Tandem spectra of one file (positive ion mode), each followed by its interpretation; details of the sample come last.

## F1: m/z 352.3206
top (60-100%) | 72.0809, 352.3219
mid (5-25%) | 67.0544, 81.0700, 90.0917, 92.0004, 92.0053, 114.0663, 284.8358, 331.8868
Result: [M+H]+ of C22H41NO2; a weak lead is 2-(dimethylamino)ethyl (9Z,12Z)-octadeca-9,12-dienoate, CCCCCC=CCC=CCCCCCCCC(=O)OCCN(C)C or something close to it. A better scan would help confirm this. Estimated probability 0.51. RT 18.0 min. Energy setting: 53.
Structure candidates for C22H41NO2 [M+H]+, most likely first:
2-(dimethylamino)ethyl (9Z,12Z)-octadeca-9,12-dienoate, CCCCCC=CCC=CCCCCCCCC(=O)OCCN(C)C 0.51
N-(1-hydroxybutan-2-yl)octadeca-9,12-dienamide, CCCCCC=CCC=CCCCCCCCC(=O)NC(CC)CO 0.04
something else 0.45

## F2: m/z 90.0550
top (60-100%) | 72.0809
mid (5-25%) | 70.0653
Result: Ion formula C3H8NO2+; adduct and structure open. Much of the strong signal is not assigned to this ion. The spectrum may be mixed. RT 18.1 min. Energy setting: 53.

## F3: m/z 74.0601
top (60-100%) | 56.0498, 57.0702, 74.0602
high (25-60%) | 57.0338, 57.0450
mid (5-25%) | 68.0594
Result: Fragment formulas: 57.0338 C3H5O+, 56.0498 C3H6N+. C3H8NO+; most likely C3H7NO as [M+H]+. No structure assigned. The spectrum may be mixed. RT 18.1 min. Energy setting: 53.

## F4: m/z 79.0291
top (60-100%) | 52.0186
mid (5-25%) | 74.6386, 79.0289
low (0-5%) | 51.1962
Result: C4H3N2+; most likely C4H2N2 as [M+H]+. No structure assigned. A better scan would help confirm this. Estimated probability 0.78. RT 18.1 min. Energy setting: 53.

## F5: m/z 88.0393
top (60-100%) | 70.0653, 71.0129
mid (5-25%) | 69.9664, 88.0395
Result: Ion formula C3H6NO2+; adduct and structure open. The spectrum may be mixed. RT 18.1 min. Energy setting: 53.

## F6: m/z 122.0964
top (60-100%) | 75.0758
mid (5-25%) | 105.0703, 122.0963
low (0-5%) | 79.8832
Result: Tentative composition C8H12N+. Much of the strong signal is not assigned to this ion. The spectrum may be mixed. RT 18.1 min. Energy setting: 53.

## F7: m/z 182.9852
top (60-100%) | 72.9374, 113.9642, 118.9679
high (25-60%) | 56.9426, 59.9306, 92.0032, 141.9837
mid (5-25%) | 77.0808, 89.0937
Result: Likely inorganic or metal-containing ion. Estimated probability 0.80. RT 18.1 min. Energy setting: 53.

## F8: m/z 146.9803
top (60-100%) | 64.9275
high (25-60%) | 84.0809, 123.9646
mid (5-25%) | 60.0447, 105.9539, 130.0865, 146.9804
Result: Likely inorganic or metal-containing ion. Estimated probability 0.80. RT 18.1 min. Energy setting: 53.

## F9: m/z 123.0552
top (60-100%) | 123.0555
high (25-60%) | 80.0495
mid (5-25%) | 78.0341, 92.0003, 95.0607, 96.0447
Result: Peaks explained: 96.0447 C5H6NO+, 95.0607 C5H7N2+, 80.0495 C5H6N+, 78.0341 C5H4N+. Likely Nicotinamide, NC(=O)c1cccnc1 (C6H6N2O, [M+H]+). Estimated probability 0.88. RT 18.1 min. Energy setting: 53.
Structure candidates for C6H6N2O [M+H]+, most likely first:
Nicotinamide, NC(=O)c1cccnc1 0.88
Isonicotinamide, NC(=O)c1ccncc1 0.04
something else 0.08

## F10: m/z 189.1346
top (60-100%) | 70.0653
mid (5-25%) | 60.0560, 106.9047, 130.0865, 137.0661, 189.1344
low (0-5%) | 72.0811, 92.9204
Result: Fragment formulas: 130.0865 C6H12NO2+, 72.0811 C4H10N+, 70.0653 C4H8N+. Likely Arginine methyl ester, COC(=O)C(N)CCCN=C(N)N or a close isomer (C7H16N4O2, [M+H]+). Estimated probability 0.80. RT 18.1 min. Energy setting: 53.

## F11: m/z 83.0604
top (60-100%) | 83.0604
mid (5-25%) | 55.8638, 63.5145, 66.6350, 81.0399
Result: Ion formula C4H7N2+; adduct and structure open. A better scan would help confirm this. RT 18.2 min. Energy setting: 53.

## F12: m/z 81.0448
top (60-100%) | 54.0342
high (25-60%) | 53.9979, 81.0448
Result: C4H5N2+; most likely C4H4N2 as [M+H]+. No structure assigned. Estimated probability 0.71. RT 18.2 min. Energy setting: 53.
Structure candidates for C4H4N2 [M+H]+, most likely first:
Pyrimidine, c1cncnc1 0.33
Pyrazine, c1cnccn1 0.11
Pyridazine, c1ccnnc1 0.05
something else 0.51

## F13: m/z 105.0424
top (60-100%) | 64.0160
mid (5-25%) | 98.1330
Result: Ion formula C4H6N2Na+; adduct and structure open. Another ion of the same compound would help confirm this. Estimated probability 0.93. RT 18.2 min. Energy setting: 53.

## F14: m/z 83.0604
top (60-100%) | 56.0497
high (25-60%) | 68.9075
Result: C4H7N2+; most likely C4H6N2 as [M+H]+. No structure assigned. A better scan would help confirm this. Estimated probability 0.71. RT 18.2 min. Energy setting: 53.
Structure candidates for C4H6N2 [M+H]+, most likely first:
Fomepizole, Cc1cn[nH]c1 0.33
1-Methylimidazole, Cn1ccnc1 0.09
4-methylimidazole, Cc1cnc[nH]1 0.04
something else 0.54

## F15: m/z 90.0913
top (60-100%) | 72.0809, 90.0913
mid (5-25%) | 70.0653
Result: Likely Dimethylethanolamine, CN(C)CCO (C4H11NO, [M+H]+). Estimated probability 0.77. The spectrum may be mixed. RT 18.2 min. Energy setting: 53.
Structure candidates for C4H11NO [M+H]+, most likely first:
Dimethylethanolamine, CN(C)CCO 0.77
something else 0.23

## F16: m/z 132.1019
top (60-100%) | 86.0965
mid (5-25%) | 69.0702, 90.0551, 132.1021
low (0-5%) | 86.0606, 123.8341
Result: Assigned ions: 90.0551 C3H8NO2+, 86.0965 C5H12N+, 69.0702 C5H9+. [M+H]+ of C6H13NO2; a weak lead is Leucine, CC(C)CC(N)C(=O)O or something close to it. Estimated probability 0.55. RT 18.2 min. Energy setting: 53.
Structure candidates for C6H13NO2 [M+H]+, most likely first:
Leucine, CC(C)CC(N)C(=O)O 0.55
Isoleucine, CCC(C)C(N)C(=O)O 0.06
something else 0.39

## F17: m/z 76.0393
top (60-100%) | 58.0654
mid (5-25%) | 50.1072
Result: Ion formula C2H6NO2+; adduct and structure open. A better scan would help confirm this. Much of the strong signal is not assigned to this ion. RT 18.2 min. Energy setting: 53.

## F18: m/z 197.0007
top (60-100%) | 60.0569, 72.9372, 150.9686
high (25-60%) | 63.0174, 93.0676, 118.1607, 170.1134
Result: Likely inorganic or metal-containing ion. A better scan would help confirm this. Estimated probability 0.78. RT 18.2 min. Energy setting: 53.

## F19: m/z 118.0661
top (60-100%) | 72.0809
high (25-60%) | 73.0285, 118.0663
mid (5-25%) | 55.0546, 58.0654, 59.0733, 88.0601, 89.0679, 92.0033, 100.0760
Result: Not annotated. The spectrum may be mixed. RT 18.2 min. Energy setting: 53.

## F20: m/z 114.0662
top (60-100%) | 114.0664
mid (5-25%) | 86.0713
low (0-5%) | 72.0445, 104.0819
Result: Main product ions: 86.0713 C3H8N3+, 72.0445 C3H6NO+. Likely Creatinine, CN1CC(=O)NC1=N (C4H7N3O, [M+H]+). Estimated probability 0.71. RT 18.3 min. Energy setting: 53.
Structure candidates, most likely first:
Creatinine, CN1CC(=O)NC1=N as [M+H]+ 0.71
Creatine, CN(CC(=O)O)C(=N)N as [M+H-H2O]+ 0.05
something else 0.24

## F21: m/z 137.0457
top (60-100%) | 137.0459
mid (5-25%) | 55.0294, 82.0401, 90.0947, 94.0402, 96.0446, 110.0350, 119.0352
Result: Likely Hypoxanthine, Oc1ncnc2nc[nH]c12 (C5H4N4O, [M+H]+). Likely class: Imidazopyrimidines. Estimated probability 0.82. RT 18.3 min. Energy setting: 53.
Structure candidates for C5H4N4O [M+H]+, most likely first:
Hypoxanthine, Oc1ncnc2nc[nH]c12 0.82
Allopurinol, Oc1ncnc2n[nH]cc12 0.06
something else 0.12

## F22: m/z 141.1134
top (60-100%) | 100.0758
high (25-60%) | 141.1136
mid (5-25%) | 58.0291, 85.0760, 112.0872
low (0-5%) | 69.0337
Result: Assigned ions: 112.0872 C5H10N3+, 85.0760 C4H9N2+. Ion formula C6H13N4+; adduct and structure open. RT 18.3 min. Energy setting: 53.

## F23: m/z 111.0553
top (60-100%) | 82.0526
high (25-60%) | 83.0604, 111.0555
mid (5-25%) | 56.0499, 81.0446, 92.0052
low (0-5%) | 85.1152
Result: Fragment formulas: 83.0604 C4H7N2+, 81.0446 C4H5N2+, 56.0499 C3H6N+. Likely Imidazole-4-acetaldehyde, O=CCc1c[nH]cn1 (C5H6N2O, [M+H]+). Estimated probability 0.82. RT 18.3 min. Energy setting: 53.
Structure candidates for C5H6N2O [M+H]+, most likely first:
Imidazole-4-acetaldehyde, O=CCc1c[nH]cn1 0.82
something else 0.18

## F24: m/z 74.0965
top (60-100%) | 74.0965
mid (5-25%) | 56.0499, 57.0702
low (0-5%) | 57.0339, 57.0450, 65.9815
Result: Ion formula C4H12N+; adduct and structure open. RT 18.3 min. Energy setting: 53.

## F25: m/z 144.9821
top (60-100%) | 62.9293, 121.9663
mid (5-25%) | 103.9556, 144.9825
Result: Likely inorganic or metal-containing ion. Estimated probability 0.80. RT 18.3 min. Energy setting: 53.

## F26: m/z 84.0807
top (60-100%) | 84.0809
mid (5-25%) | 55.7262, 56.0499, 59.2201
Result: Ion formula C5H10N+; adduct and structure open. A better scan would help confirm this. Estimated probability 0.98. The spectrum may be mixed. RT 18.3 min. Energy setting: 53.
Structure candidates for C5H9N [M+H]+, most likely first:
Pentanenitrile, CCCCC#N 0.14
2-Methylbutyronitrile, CCC(C)C#N 0.05
something else 0.81

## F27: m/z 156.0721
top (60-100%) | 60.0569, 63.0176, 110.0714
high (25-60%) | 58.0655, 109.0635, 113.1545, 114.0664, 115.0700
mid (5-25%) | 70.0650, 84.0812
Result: No confident match or formula. The spectrum may be mixed. RT 18.3 min. Energy setting: 53.

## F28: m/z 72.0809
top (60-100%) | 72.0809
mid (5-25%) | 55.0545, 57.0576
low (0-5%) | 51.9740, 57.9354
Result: Tentative composition C4H10N+. Estimated probability 0.89. RT 18.3 min. Energy setting: 53.
Structure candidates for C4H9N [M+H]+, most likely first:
1,2-dimethylaziridine, CC1CN1C 0.07
Pyrrolidine, C1CCNC1 0.05
but-1-en-1-amine, CCC=CN 0.04
something else 0.84

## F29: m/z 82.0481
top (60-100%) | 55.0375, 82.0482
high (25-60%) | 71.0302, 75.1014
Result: Ion formula C4H5N2+; adduct and structure open. The selected precursor is its M+1 isotope peak. RT 18.4 min. Energy setting: 53.

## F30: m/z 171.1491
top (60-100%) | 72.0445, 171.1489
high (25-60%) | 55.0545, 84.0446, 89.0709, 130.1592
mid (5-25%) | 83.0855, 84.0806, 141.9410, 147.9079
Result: Assigned ions: 89.0709 C3H9N2O+, 72.0445 C3H6NO+. Tentatively 3-Cyclohexyl-1,1-dimethylurea, CN(C)C(=O)NC1CCCCC1 (C9H18N2O, [M+H]+). Estimated probability 0.58. RT 18.4 min. Energy setting: 53.
Structure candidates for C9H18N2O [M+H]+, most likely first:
3-Cyclohexyl-1,1-dimethylurea, CN(C)C(=O)NC1CCCCC1 0.58
N,N,4,4,6-pentamethyl-5,6-dihydro-1,3-oxazin-2-amine, CC1CC(C)(C)N=C(N(C)C)O1 0.10
something else 0.32

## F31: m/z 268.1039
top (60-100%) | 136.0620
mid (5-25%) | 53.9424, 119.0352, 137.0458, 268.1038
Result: Main product ions: 137.0458 C5H5N4O+, 136.0620 C5H6N5+, 119.0352 C5H3N4+. Likely Adenosine, Nc1ncnc2c1ncn2C1OC(CO)C(O)C1O (C10H13N5O4, [M+H]+). Estimated probability 0.84. RT 18.4 min. Energy setting: 53.
Structure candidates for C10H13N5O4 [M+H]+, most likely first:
Adenosine, Nc1ncnc2c1ncn2C1OC(CO)C(O)C1O 0.84
something else 0.16

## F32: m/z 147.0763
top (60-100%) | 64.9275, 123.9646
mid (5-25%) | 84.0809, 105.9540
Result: Ion formula C5H11N2O3+; adduct and structure open. May be an in-source fragment. Much of the strong signal is not assigned to this ion. The spectrum may be mixed. RT 18.4 min. Energy setting: 53.

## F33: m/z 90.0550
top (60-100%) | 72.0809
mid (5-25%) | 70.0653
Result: Ion formula C3H8NO2+; adduct and structure open. Much of the strong signal is not assigned to this ion. The spectrum may be mixed. RT 18.4 min. Energy setting: 53.

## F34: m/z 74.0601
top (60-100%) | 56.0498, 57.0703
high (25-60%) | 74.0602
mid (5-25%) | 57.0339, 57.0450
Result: Peaks explained: 57.0339 C3H5O+, 56.0498 C3H6N+. Ion formula C3H8NO+; adduct and structure open. May be an in-source fragment. The spectrum may be mixed. RT 18.4 min. Energy setting: 53.

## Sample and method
MS platform: Thermo Q Exactive Orbitrap
Run type: pooled QC
Run details: treatment group: Quality Control; material: Duodenum; sample source: Quality Control
Dataset: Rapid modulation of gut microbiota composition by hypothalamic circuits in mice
